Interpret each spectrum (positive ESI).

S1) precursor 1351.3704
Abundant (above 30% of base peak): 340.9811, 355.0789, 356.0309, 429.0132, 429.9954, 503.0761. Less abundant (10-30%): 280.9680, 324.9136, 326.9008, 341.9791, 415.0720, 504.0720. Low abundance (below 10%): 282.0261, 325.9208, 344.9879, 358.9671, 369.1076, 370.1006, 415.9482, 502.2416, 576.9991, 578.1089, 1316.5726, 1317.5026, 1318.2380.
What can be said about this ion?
Reads as siloxane background ion. A better scan would help confirm this. (p = 0.93). Eluted at 1579 s.

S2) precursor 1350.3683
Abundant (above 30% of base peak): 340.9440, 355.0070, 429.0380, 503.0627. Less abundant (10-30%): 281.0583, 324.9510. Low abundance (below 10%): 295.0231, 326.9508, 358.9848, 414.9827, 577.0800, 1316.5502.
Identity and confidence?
Reads as siloxane background ion. A better scan would help confirm this. (p = 0.93). Eluted at 1581 s.

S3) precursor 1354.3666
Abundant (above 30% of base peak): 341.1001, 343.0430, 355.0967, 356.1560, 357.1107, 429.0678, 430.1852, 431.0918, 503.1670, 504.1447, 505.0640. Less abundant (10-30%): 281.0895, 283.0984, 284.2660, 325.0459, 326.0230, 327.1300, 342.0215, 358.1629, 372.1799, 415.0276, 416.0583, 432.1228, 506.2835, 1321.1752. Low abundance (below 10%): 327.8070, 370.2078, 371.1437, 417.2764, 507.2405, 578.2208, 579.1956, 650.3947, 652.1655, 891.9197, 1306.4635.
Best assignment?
Reads as siloxane background ion. A better scan would help confirm this. (p = 0.93). Eluted at 1581 s.

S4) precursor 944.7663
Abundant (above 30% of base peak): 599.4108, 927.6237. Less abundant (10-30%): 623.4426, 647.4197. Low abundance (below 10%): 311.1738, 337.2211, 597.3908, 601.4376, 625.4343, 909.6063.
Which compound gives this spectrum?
Tentative composition C61H102NO6+. Much of the strong signal is not assigned to this ion. Eluted at 1583 s.

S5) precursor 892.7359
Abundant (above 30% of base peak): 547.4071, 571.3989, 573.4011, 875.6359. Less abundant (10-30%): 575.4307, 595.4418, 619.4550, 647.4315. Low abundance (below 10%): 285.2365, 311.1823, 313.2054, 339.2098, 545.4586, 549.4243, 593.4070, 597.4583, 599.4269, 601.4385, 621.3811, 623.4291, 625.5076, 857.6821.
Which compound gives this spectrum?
Tentative composition C57H98NO6+. Eluted at 1583 s.

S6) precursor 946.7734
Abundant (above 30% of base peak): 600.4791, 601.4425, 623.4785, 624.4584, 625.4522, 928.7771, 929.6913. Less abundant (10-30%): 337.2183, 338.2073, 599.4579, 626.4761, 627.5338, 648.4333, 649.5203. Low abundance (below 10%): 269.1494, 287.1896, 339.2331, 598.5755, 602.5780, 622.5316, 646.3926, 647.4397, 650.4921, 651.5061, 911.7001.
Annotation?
Tentative composition C61H102NO6+. What was isolated is the M+2 isotope of that ion. Eluted at 1587 s.

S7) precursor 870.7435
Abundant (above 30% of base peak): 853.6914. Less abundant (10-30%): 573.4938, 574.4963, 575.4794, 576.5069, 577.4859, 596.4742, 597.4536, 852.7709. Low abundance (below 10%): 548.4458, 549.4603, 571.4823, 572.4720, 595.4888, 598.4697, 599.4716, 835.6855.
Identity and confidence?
Tentative composition C55H98NO6+. What was isolated is the M+2 isotope of that ion. Eluted at 1587 s.

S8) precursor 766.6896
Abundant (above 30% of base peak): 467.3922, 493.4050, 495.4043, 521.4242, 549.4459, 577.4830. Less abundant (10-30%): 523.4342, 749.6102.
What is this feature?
Tentative composition C47H92NO6+. Much of the strong signal is not assigned to this ion. Eluted at 1590 s.

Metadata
Source: Homo sapiens
Acquired on: LTQ Velos ETD
Sample: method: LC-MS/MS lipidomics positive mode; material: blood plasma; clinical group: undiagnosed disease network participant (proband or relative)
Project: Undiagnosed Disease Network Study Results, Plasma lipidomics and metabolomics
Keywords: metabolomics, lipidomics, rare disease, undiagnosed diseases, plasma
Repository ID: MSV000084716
